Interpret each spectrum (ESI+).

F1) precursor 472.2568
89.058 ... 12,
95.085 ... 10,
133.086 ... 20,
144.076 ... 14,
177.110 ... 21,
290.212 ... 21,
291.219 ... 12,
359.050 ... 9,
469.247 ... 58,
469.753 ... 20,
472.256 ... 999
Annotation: Low-mass fragments fit 95.085 C7H11+, 89.058 C4H9O2+. No confident formula. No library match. Retention 261 s.

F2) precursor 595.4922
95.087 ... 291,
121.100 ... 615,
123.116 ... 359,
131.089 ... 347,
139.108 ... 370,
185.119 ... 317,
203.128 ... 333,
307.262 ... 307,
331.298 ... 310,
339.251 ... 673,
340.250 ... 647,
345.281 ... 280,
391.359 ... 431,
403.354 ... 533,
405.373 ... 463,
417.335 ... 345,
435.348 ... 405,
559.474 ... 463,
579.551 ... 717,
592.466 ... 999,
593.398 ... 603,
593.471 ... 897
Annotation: Best ion formula, uncertain: C36H67O6+. Retention 573 s.

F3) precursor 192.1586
68.996 ... 51,
79.056 ... 58,
96.081 ... 69 (C6H10N+),
98.096 ... 999 (C6H12N+),
99.097 ... 99,
111.007 ... 69,
112.075 ... 57 (C6H10NO+),
112.998 ... 59,
114.093 ... 149,
116.106 ... 211 (C6H14NO+),
126.031 ... 57,
131.008 ... 67,
136.061 ... 60,
138.124 ... 78,
139.002 ... 53,
140.014 ... 117,
141.039 ... 65,
156.137 ... 470 (C9H18NO+),
169.034 ... 200,
174.147 ... 860 (C9H20NO2+),
175.152 ... 117,
192.158 ... 113 (C9H22NO3+ precursor)
Annotation: [M+H]+ of C9H21NO3; best candidate, uncertain: Triisopropanolamine, CC(O)CN(CC(C)O)CC(C)O. Class: Organonitrogen compounds. Estimated probability 0.67. Retention 20 s.
Possible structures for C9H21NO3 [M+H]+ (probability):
Triisopropanolamine, CC(O)CN(CC(C)O)CC(C)O 67%
1-[2-hydroxypropan-2-yl(1-hydroxypropyl)amino]propan-1-ol, CCC(O)N(C(O)CC)C(C)(C)O 5%
not listed 28%

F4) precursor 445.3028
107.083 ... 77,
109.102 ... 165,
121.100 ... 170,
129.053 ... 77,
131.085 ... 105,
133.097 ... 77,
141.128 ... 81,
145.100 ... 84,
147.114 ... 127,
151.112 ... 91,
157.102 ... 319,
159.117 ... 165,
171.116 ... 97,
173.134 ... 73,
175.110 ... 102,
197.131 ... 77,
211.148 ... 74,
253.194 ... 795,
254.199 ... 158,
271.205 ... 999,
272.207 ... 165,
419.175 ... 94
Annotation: Low-mass fragments fit 171.116 C13H15+, 159.117 C12H15+, 151.112 C10H15O+, 145.100 C11H13+, 141.128 C9H17O+, 131.085 C10H11+. No confident formula. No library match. Retention 434 s.

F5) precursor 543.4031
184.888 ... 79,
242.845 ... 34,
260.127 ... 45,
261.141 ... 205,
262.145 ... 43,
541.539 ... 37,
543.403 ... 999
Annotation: Best ion formula, uncertain: C32H56NaO5+. Another ion of the same compound would help confirm this. Retention 579 s.

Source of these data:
Sample origin: Homo sapiens
Mass spectrometer: maXis
Preparation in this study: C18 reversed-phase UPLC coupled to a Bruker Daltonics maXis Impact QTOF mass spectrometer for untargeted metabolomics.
Study design: Untargeted metabolomics of human fecal and plasma samples, a subset of two larger datasets, matched between the two sample types.
Sample: method: C18 RP-UPLC, Bruker maXis Impact
Project: ONR Fecal match - ONR Plasma match
